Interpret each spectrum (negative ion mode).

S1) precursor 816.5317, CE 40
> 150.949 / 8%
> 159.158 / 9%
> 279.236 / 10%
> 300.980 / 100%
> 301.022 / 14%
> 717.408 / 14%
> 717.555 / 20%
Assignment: Tentatively the lipid PC 36:4 (C44H80NO8P, [M+Cl]-). Confidence 0.52. The spectrum may be mixed. Elutes at 549 s.
Fragment ions: m/z 717.555 C44H78O5P- loss of H2ClNO3 | m/z 717.408 C37H65ClNO8P-• | m/z 300.980 C15H7ClO3P-

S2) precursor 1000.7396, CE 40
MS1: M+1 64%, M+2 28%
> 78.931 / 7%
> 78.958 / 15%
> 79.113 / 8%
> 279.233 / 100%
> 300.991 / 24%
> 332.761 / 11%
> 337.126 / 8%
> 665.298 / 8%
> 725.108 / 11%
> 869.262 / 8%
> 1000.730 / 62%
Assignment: Best ion formula, uncertain: C59H103NO9P-. Elutes at 556 s.

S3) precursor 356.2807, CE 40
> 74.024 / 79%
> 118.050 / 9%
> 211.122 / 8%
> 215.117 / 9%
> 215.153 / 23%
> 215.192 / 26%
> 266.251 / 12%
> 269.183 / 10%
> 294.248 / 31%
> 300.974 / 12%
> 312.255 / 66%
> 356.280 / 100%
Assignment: The ion is C20H38NO4-. This scan alone may not settle the call. The spectrum may be mixed. Elutes at 563 s.

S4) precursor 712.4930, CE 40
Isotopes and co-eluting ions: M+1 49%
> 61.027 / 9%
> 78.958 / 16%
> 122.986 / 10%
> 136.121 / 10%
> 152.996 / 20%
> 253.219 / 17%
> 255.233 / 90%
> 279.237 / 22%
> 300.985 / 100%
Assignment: Best ion formula, uncertain: C39H71NO8P-. Elutes at 577 s.

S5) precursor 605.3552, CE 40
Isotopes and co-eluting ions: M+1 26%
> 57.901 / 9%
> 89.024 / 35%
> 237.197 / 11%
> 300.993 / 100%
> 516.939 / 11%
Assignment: Candidate ion formulas, none certain: C24H54N4O11P- (75% of fragment height). Elutes at 542 s.

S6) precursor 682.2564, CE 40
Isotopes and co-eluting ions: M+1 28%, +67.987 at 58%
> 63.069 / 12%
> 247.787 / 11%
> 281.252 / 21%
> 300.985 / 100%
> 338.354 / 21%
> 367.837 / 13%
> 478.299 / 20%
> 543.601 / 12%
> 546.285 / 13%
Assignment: Candidate ion formulas, none certain: C32H46NO11P2- (67% of fragment height). Elutes at 572 s.

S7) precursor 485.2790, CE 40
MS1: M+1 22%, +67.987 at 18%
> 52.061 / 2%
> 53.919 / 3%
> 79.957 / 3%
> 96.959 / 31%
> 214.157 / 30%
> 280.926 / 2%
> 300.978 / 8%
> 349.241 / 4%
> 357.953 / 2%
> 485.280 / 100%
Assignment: Candidate ion formulas, none certain: C22H45O9S- (62% of fragment height). Assuming C22H45O9S-: assigned ions: 349.241 C18H37O4S-, 96.959 HO4S-. Elutes at 528 s.

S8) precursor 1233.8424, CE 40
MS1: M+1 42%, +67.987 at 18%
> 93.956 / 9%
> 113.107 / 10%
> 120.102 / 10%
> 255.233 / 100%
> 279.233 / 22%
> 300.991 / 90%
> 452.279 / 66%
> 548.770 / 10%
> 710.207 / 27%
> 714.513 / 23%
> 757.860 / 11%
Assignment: No confident match or formula. Elutes at 560 s.

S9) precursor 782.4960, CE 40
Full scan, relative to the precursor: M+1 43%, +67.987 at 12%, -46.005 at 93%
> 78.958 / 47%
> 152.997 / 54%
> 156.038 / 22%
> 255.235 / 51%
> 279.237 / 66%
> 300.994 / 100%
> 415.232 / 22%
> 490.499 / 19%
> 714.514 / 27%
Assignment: Best ion formula, uncertain: C42H73NO10P-. Elutes at 530 s.

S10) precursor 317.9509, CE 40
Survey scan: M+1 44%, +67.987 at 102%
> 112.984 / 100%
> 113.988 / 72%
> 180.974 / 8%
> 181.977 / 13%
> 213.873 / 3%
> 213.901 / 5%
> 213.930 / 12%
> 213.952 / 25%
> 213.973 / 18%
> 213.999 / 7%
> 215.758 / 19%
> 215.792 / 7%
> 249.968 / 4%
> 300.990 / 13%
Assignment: Likely inorganic or metal-containing ion. Confidence 0.80. Elutes at 543 s.

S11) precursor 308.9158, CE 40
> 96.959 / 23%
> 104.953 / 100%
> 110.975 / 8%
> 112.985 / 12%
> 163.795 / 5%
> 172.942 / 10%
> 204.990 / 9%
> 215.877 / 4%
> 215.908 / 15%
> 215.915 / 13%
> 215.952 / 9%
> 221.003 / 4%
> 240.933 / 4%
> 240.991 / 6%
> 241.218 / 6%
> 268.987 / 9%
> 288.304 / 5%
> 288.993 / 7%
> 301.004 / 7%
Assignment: Likely inorganic or metal-containing ion. Confidence 0.80. The spectrum may be mixed. Elutes at 583 s.

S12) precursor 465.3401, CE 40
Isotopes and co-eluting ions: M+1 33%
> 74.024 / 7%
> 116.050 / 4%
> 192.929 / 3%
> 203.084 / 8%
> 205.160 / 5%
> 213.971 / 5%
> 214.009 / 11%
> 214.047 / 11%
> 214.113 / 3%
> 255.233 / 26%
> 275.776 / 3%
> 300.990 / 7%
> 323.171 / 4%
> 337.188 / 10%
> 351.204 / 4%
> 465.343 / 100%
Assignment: Unassigned. Elutes at 561 s.

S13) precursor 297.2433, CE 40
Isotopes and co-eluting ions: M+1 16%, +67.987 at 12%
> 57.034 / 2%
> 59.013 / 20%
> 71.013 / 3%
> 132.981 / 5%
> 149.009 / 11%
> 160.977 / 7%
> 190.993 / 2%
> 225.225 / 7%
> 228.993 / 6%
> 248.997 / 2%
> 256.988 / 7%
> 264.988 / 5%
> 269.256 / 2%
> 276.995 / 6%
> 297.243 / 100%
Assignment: The ion is C18H33O3-. Elutes at 559 s.

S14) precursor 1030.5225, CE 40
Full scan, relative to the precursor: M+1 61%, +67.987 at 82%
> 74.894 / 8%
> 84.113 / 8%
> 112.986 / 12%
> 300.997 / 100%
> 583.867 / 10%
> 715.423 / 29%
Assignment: Best ion formula, uncertain: C50H80NO21-. Confidence 0.52. Elutes at 540 s.
Fragment ions: m/z 715.423 C37H63O13-
Candidates for C49H79NO19 [M+HCOO]-, with the chance of each: 0.20 Incanumine, CC1CCC2(NC1)OC1CC3C4CC=C5CC(OC6OC(CO)C(OC7OC(C)C(OC8OCC(O)C(O)C8O)C(O)C7O)C(OC7OCC(O)C(O)C7O)C6O)CCC5(C)C4CCC3(C)C1C2C | 0.80 other

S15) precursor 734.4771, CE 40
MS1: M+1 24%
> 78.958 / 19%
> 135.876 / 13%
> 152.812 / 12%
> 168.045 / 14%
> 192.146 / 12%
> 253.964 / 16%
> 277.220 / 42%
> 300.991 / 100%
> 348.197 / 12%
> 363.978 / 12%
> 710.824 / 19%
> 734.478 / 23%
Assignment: Best ion formula, uncertain: C41H69NO8P-. This scan alone may not settle the call. Elutes at 578 s.

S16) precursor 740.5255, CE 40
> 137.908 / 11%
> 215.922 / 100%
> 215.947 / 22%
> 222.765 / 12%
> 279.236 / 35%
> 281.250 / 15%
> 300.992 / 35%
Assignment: Best ion formula, uncertain: C41H75NO8P-. This scan alone may not settle the call. Much of the strong signal is not assigned to this ion. Elutes at 583 s.

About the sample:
Species: Triticum aestivum
MS platform: Thermo Q Exactive HF-X Orbitrap
Study design: Two high-quality wheat cultivars with different processing quality were compared by untargeted metabolomics of mature grains. The design compares cultivar ZM7698 with ZM22 (the control), with six replicates each, in positive and negative ionisation modes.
Strain: Zhoumai 22
Material: grain
Extract: 80% methanol
Method: negative polarity, C18
Sample metadata: cultivar: ZM22
Title: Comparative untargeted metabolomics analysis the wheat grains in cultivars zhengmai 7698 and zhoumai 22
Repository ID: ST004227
